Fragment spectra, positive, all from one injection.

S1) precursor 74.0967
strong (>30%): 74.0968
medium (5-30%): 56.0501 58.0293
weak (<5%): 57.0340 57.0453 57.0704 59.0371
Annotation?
Composition C4H12N+; not identified further. Possibly formed in the source. It comes off at 7.4 min.

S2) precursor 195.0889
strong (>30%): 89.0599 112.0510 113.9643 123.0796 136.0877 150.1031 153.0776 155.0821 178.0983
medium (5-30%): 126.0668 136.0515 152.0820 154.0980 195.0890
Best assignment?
Likely formula C8H10N4O2 ([M+H]+, ion C8H11N4O2+). It comes off at 6.9 min.
Peak assignments: 112.0510 C4H6N3O+ (C4H5NO lost); 123.0796 C6H9N3+•; 126.0668 C5H8N3O+ (C3H3NO lost); 136.0515 C6H6N3O+ (C2H5NO lost); 136.0877 C7H10N3+ (CHNO2 lost); 152.0820 C7H10N3O+ (HNCO lost); 153.0776 C6H9N4O+ (C2H2O lost); 155.0821 C7H11N2O2+ (CN2 lost); 195.0890 C8H11N4O2+ (precursor)

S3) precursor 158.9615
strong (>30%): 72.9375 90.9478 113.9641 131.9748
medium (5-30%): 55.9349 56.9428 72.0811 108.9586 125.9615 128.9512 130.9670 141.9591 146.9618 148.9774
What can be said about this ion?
Likely inorganic or metal-containing ion. It comes off at 8.7 min.

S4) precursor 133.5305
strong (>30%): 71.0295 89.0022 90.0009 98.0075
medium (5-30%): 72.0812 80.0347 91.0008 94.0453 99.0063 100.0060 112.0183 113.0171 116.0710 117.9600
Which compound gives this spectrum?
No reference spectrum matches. Formula: undetermined. It comes off at 7.8 min.

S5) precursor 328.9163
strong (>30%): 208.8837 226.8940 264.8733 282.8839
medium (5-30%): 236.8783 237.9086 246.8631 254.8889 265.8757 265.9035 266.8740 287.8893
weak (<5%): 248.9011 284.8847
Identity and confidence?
Likely inorganic or metal-containing ion. It comes off at 9.0 min.

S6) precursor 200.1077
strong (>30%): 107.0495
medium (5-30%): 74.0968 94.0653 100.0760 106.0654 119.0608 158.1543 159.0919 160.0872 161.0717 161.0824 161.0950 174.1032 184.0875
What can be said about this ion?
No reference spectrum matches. Tentative formulas, best first: C13H14NO+, score 0.41. Low-mass fragments fit 160.0872 C9H10N3+, 159.0919 C10H11N2+, 107.0495 C7H7O+, 106.0654 C7H8N+, 94.0653 C6H8N+, 74.0968 C4H12N+. It comes off at 7.7 min.

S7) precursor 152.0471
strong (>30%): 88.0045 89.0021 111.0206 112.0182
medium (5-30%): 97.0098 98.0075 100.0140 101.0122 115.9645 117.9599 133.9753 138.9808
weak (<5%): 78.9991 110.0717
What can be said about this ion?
Best ion formula, uncertain: C6H11KNO+. Another ion of the same compound would help confirm this. Some main peaks are unassigned, so the spectrum may be mixed. It comes off at 6.6 min.

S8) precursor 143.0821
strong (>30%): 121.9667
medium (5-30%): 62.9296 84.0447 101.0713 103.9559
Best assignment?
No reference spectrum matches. Formula: undetermined. Low-mass fragments fit 101.0713 C4H9N2O+, 84.0447 C4H6NO+. It comes off at 6.8 min.

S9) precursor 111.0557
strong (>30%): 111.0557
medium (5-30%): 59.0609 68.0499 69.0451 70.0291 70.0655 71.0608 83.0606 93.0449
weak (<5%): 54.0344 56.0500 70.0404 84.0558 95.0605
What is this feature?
Likely formula C5H6N2O ([M+H]+, ion C5H7N2O+). It comes off at 7.7 min.
Peak assignments: 54.0344 C3H4N+ (C2H3NO lost); 56.0500 C3H6N+ (C2HNO lost); 68.0499 C4H6N+ (HNCO lost); 69.0451 C3H5N2+ (C2H2O lost); 70.0291 C3H4NO+ (C2H3N lost); 83.0606 C4H7N2+ (CO lost); 93.0449 C5H5N2+ (H2O lost); 111.0557 C5H7N2O+ (precursor)

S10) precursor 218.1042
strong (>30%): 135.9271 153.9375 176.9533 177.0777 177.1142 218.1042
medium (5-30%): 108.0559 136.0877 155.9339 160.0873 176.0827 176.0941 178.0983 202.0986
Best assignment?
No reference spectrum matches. Formula: undetermined. Mass differences fit C2H2O to 176.0941. Low-mass fragments fit 160.0873 C9H10N3+, 108.0559 C5H6N3+. It comes off at 7.6 min.

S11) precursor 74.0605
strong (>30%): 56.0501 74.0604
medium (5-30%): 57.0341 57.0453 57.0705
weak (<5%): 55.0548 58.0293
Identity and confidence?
Likely formula C3H7NO ([M+H]+, ion C3H8NO+). It comes off at 7.9 min.
Structure candidates for C3H7NO [M+H]+, most likely first: Aminoacetone, CC(=O)CN (24%); Acetone oxime, CC(C)=NO (6%); N-Methylacetamide, CNC(C)=O (3%); 3-Aminopropanal, NCCC=O (3%); not listed (64%)
Peak assignments: 56.0501 C3H6N+ (H2O lost); 57.0341 C3H5O+ (NH3 lost); 58.0293 C2H4NO+ (CH4 lost); 74.0604 C3H8NO+ (precursor)

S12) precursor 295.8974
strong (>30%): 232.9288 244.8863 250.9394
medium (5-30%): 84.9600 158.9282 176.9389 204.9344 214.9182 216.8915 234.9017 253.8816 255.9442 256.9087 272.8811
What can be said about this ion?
Likely inorganic or metal-containing ion. It comes off at 8.4 min.

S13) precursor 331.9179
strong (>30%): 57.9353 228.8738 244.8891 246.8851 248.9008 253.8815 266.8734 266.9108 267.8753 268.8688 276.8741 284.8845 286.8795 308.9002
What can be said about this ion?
Likely inorganic or metal-containing ion. It comes off at 8.1 min.

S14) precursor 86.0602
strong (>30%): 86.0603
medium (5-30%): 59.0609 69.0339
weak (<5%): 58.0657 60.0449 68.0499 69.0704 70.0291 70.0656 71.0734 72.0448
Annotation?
Likely formula C4H7NO ([M+H]+, ion C4H8NO+). It comes off at 7.8 min.

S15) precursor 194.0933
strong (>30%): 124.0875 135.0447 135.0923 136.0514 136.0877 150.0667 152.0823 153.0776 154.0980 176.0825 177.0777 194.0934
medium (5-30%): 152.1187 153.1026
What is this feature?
Likely formula C9H11N3O2 ([M+H]+, ion C9H12N3O2+). It comes off at 7.7 min.
Peak assignments: 124.0875 C6H10N3+ (C3H2O2 lost); 135.0447 C8H7O2+ (CH5N3 lost); 135.0923 C8H11N2+ (CHNO2 lost); 136.0514 C6H6N3O+ (C3H6O lost); 136.0877 C7H10N3+ (C2H2O2 lost); 150.0667 C7H8N3O+ (C2H4O lost); 152.0823 C7H10N3O+ (C2H2O lost); 176.0825 C9H10N3O+ (H2O lost); 194.0934 C9H12N3O2+ (precursor)

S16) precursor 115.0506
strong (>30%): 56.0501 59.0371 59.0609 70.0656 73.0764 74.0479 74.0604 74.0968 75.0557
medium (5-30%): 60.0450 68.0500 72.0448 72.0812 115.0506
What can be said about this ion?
Best ion formula, uncertain: C4H7N2O2+. The call may need more than this one scan. It comes off at 7.6 min.

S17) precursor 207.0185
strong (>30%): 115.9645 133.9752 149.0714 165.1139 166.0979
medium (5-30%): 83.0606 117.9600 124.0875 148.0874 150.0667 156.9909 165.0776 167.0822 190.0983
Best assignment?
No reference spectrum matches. Formula: undetermined. Low-mass fragments fit 83.0606 C4H7N2+. It comes off at 7.5 min.

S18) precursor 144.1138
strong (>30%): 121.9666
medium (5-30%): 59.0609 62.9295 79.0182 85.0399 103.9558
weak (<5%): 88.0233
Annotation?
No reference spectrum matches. Formula: undetermined. Low-mass fragments fit 85.0399 C3H5N2O+, 59.0609 C2H7N2+. It comes off at 7.7 min.

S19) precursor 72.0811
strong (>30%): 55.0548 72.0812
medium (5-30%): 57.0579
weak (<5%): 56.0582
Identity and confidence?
Likely formula C4H9N ([M+H]+, ion C4H10N+). It comes off at 8.9 min.
Peak assignments: 55.0548 C4H7+ (NH3 lost); 72.0812 C4H10N+ (precursor)

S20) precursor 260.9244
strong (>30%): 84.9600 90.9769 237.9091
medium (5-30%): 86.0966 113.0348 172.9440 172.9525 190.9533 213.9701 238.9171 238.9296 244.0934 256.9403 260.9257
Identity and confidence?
Likely inorganic or metal-containing ion. It comes off at 8.5 min.

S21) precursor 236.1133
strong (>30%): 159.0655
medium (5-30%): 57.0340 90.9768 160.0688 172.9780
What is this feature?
[M+NH4]+ of C9H14O6; probably triacetin, CC(=O)OCC(COC(C)=O)OC(C)=O or a near isomer. It comes off at 9.0 min.
Structure candidates for C9H14O6 [M+NH4]+, most likely first: triacetin, CC(=O)OCC(COC(C)=O)OC(C)=O (45%); not listed (55%)
Peak assignments: 57.0340 C3H5O+; 159.0655 C7H11O4+ (C2H7NO2 lost)

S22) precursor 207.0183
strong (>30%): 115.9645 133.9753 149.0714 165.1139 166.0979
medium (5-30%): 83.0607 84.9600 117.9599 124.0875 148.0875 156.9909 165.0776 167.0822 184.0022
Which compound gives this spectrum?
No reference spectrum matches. Formula: undetermined. Low-mass fragments fit 83.0607 C4H7N2+. It comes off at 6.7 min.

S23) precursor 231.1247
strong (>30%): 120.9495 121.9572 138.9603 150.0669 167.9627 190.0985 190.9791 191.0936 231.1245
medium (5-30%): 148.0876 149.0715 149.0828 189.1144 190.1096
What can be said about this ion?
Best ion formula, uncertain: C12H15N4O+. The call may need more than this one scan. It comes off at 7.1 min.

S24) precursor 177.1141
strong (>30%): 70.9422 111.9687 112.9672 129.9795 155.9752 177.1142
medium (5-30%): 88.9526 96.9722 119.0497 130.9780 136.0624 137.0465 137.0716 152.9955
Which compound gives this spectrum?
Best ion formula, uncertain: C9H13N4+. The call may need more than this one scan. Some main peaks are unassigned, so the spectrum may be mixed. It comes off at 7.8 min.

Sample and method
Acquired on: Q Exactive
Run type: blank
Method: blank injection
Data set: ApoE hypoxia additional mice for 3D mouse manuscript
